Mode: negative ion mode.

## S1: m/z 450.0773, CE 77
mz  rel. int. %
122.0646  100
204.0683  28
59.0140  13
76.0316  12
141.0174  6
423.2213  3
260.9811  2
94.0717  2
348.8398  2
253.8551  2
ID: Tentative formulas, best first: C25H15F3NO2S-, score 0.22. It comes off at 552 s.

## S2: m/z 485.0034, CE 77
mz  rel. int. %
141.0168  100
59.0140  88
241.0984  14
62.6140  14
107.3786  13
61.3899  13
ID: Likely salt cluster ion: C12H18O12Na4K-. A better scan would help confirm this. It comes off at 552 s.

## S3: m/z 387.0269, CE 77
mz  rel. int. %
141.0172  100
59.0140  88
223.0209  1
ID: Likely salt cluster ion: C10H15O10Na4-. It comes off at 552 s.

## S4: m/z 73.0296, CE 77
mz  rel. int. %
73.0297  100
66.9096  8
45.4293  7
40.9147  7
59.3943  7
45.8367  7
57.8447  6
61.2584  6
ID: Tentative composition C3H5O2-. A better scan would help confirm this. It comes off at 553 s.

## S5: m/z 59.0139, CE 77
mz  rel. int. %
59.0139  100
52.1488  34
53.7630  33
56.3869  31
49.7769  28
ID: Composition C2H3O2-; not identified further. A better scan would help confirm this. Some main peaks are unassigned, so the spectrum may be mixed. It comes off at 554 s.

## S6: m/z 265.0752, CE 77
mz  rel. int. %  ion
59.0140  100  C2H3O2-
85.0294  7  C4H5O2-
96.9601  6  HO4S-
158.8891  5
116.0397  5
76.9999  4
ID: Tentative composition C10H17O6S-. A better scan would help confirm this. It comes off at 554 s.

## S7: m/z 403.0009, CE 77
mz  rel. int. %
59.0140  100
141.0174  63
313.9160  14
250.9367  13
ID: Likely salt cluster ion: C10H15O10Na3K-. It comes off at 554 s.

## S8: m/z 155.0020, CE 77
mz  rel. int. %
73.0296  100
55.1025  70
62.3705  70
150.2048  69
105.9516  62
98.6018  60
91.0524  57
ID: Tentative composition C3H7O5S-. Some main peaks are unassigned, so the spectrum may be mixed. It comes off at 554 s.

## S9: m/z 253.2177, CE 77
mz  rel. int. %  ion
253.2170  100  C16H29O2- precursor
209.1551  31  C13H21O2- (loss of C3H8)
118.1407  12
145.8528  12
ID: Ion C16H29O2-, likely [M-H]- of C16H30O2; structure open. It comes off at 555 s.

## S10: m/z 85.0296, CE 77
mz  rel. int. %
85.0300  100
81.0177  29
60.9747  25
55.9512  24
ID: Composition C4H5O2-; not identified further. It comes off at 556 s.

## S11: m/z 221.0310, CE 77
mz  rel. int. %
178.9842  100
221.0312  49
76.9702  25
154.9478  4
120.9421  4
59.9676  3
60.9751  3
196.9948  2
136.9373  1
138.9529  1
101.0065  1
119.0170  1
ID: Reads as inorganic or metal-containing ion. It comes off at 557 s.

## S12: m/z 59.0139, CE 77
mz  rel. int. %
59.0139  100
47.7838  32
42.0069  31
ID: Composition C2H3O2-; not identified further. A better scan would help confirm this. It comes off at 557 s.

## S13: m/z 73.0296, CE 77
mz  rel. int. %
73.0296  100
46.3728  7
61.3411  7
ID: Composition C3H5O2-; not identified further. A better scan would help confirm this. It comes off at 558 s.

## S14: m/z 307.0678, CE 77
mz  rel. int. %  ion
85.0297  100  C4H5O2-
59.0139  43  C2H3O2-
178.9855  17
238.1740  15
58.8958  13
ID: Tentative composition C11H15O10-. A better scan would help confirm this. It comes off at 558 s.
Chance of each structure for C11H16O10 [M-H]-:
- diacetyl 2-(2,3-dihydroxypropoxy)-3-hydroxybutanedioate, CC(=O)OC(=O)C(O)C(OCC(O)CO)C(=O)OC(C)=O 0.09
- C=C(CC(=O)O)C(=O)OC(C(=O)O)C(O)C(O)C(O)CO 0.03
- CC(=O)OC(C(=O)O)C(OC(C)=O)C(=O)OC(CO)CO 0.03
- none of these 0.85

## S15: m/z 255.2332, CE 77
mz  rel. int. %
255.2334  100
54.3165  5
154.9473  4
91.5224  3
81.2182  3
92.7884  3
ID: Composition C16H31O2-; not identified further. A better scan would help confirm this. It comes off at 559 s.

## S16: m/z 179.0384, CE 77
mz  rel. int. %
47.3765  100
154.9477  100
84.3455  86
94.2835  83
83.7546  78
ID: Tentative composition C6H11O4S-. A better scan would help confirm this. Some main peaks are unassigned, so the spectrum may be mixed. It comes off at 559 s.

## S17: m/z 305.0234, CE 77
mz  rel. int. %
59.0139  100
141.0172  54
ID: Likely salt cluster ion: C8H12O8Na3-. It comes off at 559 s.

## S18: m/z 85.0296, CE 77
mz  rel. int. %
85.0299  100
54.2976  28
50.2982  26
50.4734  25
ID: Composition C4H5O2-; not identified further. A better scan would help confirm this. It comes off at 560 s.

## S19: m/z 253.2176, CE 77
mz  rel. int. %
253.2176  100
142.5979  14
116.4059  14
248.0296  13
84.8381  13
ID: Tentative composition C16H29O2-. A better scan would help confirm this. It comes off at 561 s.

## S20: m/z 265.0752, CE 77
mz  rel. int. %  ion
59.0139  100  C2H3O2-
80.1975  11
74.4602  9
223.6155  9
83.3583  8
117.7104  8
ID: Ion C10H17O6S-, likely [M-H]- of C10H18O6S; structure open. A better scan would help confirm this. It comes off at 561 s.

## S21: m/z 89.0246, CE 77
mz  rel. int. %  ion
89.0247  100  C3H5O3- precursor
43.0191  71  C2H3O- (loss of CH2O2)
62.8081  14
41.7966  12
71.1461  11
43.0922  11
ID: Composition C3H5O3-; not identified further. A better scan would help confirm this. It comes off at 561 s.

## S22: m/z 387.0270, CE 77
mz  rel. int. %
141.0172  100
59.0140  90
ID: Likely salt cluster ion: C10H15O10Na4-. It comes off at 562 s.

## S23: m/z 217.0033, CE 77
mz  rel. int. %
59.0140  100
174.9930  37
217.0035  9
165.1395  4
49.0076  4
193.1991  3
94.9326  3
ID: Neutral losses: C2H2O to 174.9930. Tentative formulas, best first: C4H11O6P2-, score 0.39. It comes off at 562 s.

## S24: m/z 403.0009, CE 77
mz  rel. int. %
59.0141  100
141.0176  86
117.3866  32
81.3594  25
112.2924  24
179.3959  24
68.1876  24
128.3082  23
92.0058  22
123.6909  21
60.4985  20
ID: Likely salt cluster ion: C8H15O12PNa3-. It comes off at 562 s.

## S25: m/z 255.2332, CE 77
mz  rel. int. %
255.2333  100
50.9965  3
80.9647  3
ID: Composition C16H31O2-; not identified further. A better scan would help confirm this. It comes off at 562 s.

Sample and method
Sample origin: Escherichia coli
Instrument: Thermo Orbitrap Exploris 240
Preparation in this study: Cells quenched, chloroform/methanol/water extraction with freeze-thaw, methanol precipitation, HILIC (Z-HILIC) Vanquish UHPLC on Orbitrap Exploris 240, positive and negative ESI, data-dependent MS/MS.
Strain: clinical isolate
Dose: 4x MIC
Material: bacterial cell pellet
Time: 4 h
Project: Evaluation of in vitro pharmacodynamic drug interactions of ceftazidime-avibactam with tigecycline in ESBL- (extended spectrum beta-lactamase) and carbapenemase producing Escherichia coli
